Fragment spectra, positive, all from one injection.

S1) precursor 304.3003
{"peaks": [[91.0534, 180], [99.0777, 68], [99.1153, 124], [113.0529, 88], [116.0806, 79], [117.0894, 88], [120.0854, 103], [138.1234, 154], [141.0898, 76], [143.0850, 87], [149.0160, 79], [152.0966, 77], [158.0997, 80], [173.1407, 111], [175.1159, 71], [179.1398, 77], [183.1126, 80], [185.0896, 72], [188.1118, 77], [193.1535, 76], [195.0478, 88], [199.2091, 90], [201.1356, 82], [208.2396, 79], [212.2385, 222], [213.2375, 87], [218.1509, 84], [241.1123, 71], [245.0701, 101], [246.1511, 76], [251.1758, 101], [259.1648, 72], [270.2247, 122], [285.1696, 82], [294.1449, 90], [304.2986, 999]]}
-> Composition C21H38N+; not identified further. A better scan would help confirm this. RT = 5.8 min

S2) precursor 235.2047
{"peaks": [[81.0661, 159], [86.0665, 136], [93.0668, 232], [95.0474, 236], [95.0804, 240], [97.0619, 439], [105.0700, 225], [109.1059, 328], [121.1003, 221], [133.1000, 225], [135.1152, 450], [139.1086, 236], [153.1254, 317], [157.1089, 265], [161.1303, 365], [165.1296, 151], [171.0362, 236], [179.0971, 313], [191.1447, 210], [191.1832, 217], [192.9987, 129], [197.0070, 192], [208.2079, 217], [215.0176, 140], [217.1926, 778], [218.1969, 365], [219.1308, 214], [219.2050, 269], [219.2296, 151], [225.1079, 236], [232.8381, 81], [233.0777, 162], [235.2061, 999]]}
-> Composition C16H27O+; not identified further. A better scan would help confirm this. Some main peaks are unassigned, so the spectrum may be mixed. RT = 5.9 min

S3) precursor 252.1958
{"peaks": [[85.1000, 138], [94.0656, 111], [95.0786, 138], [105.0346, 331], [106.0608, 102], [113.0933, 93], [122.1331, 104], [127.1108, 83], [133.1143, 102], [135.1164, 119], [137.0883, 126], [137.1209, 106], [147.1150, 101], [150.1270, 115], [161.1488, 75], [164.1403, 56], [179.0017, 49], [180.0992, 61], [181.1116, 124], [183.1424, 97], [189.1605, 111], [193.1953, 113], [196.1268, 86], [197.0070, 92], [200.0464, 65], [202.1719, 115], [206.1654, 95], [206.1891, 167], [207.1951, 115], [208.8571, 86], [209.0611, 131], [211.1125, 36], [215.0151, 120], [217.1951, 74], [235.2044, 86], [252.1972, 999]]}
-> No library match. No formula scored well. Losses from the precursor: CH2O2 to 206.1891. Fragments with one fitting formula: 150.1270 C10H16N+, 135.1164 C10H15+, 94.0656 C6H8N+, 85.1000 C6H13+. RT = 6.1 min

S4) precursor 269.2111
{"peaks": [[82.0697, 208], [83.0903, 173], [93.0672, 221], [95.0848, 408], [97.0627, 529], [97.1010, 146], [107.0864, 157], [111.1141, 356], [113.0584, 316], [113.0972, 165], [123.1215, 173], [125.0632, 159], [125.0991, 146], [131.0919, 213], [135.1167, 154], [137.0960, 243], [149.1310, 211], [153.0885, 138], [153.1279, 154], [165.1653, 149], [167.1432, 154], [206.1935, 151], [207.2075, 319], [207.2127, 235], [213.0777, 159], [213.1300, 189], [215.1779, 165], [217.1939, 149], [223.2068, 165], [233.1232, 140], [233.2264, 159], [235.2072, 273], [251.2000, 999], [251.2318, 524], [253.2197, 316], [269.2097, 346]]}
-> Composition C16H29O3+; not identified further. RT = 6.3 min

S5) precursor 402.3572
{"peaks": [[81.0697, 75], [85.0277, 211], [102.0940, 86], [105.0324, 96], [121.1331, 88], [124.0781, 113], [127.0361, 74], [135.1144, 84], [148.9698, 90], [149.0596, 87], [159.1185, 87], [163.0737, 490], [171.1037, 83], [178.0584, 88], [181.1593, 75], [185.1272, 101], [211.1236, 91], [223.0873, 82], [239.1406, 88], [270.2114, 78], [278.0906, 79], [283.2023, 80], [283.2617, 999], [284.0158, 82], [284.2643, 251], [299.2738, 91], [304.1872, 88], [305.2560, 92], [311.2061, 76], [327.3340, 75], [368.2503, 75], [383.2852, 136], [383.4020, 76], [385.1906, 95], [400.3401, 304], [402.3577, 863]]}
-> Best ion formula, uncertain: C23H48NO4+. RT = 6.3 min

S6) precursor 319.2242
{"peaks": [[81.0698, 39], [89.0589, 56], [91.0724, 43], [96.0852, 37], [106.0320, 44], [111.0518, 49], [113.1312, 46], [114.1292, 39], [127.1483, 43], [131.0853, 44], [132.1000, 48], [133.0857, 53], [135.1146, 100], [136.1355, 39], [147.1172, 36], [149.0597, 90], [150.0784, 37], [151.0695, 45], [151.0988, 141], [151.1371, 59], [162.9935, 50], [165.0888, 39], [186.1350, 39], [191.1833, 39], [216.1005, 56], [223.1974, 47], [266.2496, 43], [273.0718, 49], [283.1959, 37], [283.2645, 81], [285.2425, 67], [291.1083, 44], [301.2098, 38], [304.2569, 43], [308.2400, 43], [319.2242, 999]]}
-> Best ion formula, uncertain: C18H32NaO3+. This ion alone may not settle the call. RT = 6.5 min

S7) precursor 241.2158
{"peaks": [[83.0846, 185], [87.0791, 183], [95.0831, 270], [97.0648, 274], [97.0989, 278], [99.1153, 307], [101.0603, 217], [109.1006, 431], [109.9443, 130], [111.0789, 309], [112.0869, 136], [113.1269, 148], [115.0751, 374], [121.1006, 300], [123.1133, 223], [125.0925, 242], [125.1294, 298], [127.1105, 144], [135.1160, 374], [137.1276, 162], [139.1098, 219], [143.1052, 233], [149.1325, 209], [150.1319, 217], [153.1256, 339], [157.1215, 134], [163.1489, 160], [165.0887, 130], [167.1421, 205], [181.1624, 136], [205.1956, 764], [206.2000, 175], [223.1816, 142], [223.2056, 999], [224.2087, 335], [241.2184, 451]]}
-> Composition C15H29O2+; not identified further. A better scan would help confirm this. Some main peaks are unassigned, so the spectrum may be mixed. RT = 7.0 min

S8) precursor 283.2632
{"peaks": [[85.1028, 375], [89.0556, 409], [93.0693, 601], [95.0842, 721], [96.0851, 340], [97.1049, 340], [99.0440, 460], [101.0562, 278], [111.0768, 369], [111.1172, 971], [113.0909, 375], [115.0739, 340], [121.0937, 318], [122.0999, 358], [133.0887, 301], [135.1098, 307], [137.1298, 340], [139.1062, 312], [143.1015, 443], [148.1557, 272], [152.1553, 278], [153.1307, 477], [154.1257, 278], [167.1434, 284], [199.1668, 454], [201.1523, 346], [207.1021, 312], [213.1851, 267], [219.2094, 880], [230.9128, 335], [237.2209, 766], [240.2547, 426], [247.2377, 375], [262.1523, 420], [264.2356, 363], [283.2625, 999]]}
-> Composition C18H35O2+; not identified further. Some main peaks are unassigned, so the spectrum may be mixed. RT = 7.2 min

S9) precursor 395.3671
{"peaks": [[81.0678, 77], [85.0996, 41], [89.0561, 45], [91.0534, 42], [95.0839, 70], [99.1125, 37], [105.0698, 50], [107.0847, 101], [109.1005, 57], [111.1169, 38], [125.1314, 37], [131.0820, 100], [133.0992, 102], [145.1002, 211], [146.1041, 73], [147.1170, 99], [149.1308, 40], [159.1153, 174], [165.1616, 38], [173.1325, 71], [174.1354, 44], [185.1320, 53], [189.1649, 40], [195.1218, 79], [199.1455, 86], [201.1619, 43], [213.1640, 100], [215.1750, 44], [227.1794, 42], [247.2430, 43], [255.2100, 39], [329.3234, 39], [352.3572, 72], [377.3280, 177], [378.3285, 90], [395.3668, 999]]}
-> Best ion formula, uncertain: C29H47+. A better scan would help confirm this. RT = 7.2 min

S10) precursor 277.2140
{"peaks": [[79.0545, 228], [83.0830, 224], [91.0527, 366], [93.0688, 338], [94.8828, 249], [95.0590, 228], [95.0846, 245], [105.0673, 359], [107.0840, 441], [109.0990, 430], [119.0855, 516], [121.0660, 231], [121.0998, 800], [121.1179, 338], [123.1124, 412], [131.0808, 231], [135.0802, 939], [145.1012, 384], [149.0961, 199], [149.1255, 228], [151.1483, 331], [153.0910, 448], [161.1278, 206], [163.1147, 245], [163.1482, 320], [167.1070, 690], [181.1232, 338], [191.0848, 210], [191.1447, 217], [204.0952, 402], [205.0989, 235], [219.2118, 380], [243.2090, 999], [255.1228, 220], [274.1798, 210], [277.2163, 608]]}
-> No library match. No formula scored well. Fragments with one fitting formula: 151.1483 C11H19+, 135.0802 C9H11O+, 95.0846 C7H11+, 93.0688 C7H9+. RT = 7.3 min

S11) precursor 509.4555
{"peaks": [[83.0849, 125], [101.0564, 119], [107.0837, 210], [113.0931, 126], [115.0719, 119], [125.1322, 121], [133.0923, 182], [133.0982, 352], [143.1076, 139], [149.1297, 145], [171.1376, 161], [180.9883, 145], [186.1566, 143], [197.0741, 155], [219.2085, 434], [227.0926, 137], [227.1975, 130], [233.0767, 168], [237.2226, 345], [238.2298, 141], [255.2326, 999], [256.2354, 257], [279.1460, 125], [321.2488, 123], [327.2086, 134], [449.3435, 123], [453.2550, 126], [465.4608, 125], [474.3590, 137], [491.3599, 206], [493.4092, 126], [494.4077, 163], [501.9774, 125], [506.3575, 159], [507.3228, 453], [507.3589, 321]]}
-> The ion at 255.2326 would be the monomer if this is a proton-bound dimer. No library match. No formula scored well. Fragments with one fitting formula: 171.1376 C10H19O2+, 125.1322 C9H17+, 83.0849 C6H11+. RT = 7.3 min

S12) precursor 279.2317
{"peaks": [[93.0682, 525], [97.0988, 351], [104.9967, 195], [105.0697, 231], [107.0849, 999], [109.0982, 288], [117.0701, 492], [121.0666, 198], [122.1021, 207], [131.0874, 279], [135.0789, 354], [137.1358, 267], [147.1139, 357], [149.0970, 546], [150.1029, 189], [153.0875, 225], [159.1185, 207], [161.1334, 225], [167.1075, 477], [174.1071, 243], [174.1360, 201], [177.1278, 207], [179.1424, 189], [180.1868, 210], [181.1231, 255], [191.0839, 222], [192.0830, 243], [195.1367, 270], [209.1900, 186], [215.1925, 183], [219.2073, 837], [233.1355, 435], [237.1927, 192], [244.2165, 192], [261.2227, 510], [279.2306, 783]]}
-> Composition C18H31O2+; not identified further. RT = 7.3 min

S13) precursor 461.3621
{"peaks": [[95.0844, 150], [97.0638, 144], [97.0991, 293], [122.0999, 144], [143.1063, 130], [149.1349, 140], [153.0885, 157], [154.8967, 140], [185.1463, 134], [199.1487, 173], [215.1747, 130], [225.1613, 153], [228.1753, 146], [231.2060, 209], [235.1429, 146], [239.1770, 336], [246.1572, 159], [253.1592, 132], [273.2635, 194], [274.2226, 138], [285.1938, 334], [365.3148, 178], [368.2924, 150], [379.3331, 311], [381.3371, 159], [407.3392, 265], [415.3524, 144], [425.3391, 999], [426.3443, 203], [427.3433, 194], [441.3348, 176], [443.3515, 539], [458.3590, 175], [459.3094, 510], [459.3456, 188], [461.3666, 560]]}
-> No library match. No formula scored well. Losses from the precursor: 2 H2O to 425.3391. Fragments with one fitting formula: 143.1063 C8H15O2+, 95.0844 C7H11+. RT = 7.3 min

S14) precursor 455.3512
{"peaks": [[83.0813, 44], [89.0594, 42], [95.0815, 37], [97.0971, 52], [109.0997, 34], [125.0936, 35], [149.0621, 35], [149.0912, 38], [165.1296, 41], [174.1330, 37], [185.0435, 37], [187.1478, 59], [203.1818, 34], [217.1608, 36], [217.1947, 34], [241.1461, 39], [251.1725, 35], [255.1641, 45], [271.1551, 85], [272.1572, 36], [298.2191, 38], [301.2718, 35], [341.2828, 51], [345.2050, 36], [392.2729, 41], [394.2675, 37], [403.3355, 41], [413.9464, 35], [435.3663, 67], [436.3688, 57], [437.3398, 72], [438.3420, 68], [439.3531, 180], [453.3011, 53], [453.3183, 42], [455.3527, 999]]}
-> Best ion formula, uncertain: C30H47O3+. RT = 7.4 min

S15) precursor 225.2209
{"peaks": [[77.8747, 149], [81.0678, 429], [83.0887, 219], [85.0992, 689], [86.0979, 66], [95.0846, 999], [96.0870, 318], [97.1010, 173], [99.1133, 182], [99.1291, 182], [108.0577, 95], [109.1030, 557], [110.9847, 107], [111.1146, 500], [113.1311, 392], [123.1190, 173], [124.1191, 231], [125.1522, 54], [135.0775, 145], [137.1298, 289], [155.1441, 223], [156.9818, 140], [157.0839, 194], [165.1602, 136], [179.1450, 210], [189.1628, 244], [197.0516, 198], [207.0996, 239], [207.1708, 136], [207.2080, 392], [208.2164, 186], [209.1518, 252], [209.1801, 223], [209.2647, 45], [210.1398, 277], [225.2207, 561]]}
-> Best ion formula, uncertain: C15H29O+. Some main peaks are unassigned, so the spectrum may be mixed. RT = 7.4 min

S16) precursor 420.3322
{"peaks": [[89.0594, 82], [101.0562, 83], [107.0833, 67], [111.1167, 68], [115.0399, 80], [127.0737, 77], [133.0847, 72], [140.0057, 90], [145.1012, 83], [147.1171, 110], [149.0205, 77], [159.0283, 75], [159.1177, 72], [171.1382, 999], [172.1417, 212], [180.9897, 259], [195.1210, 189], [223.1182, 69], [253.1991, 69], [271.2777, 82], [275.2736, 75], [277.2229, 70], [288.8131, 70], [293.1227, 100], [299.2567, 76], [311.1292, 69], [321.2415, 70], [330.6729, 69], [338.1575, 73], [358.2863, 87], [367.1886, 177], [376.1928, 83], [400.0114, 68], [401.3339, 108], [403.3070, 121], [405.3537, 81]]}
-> Best ion formula, uncertain: C22H46NO6+. RT = 7.5 min.
Structure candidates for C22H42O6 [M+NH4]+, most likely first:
- Triethylene glycol bis(2-ethylhexanoate), CCCCC(CC)C(=O)OCCOCCOCCOC(=O)C(CC)CCCC, p=0.10
- Span 40, CCCCCCCCCCCCCCCC(=O)OCC(O)C1OCC(O)C1O, p=0.06
- something else, p=0.84
Peak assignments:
- m/z 321.2415 C20H33O3+ loss of C2H13NO3
- m/z 299.2567 C18H35O3+ loss of C4H11NO3
- m/z 275.2736 C20H35+ loss of C2H11NO6
- m/z 195.1210 C8H19O5+
- m/z 171.1382 C10H19O2+
- m/z 159.0283 C6H7O5+
- m/z 147.1171 C11H15+
- m/z 145.1012 C11H13+
- m/z 111.1167 C8H15+

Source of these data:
Organism or sample type: Homo sapiens
Instrument: maXis
Study design: Surface skin metabolomics of surfers sampled at different body sites, plus a surfboard sample. Volunteers were each swabbed at nine body sites. The design allows comparison of body sites.
Preparation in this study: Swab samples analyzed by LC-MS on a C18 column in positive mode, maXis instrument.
Material: skin swab, ear
Method: C18 column, positive mode, maXis
Dataset: Surferbiome London
Keywords: surferbiome, american gut
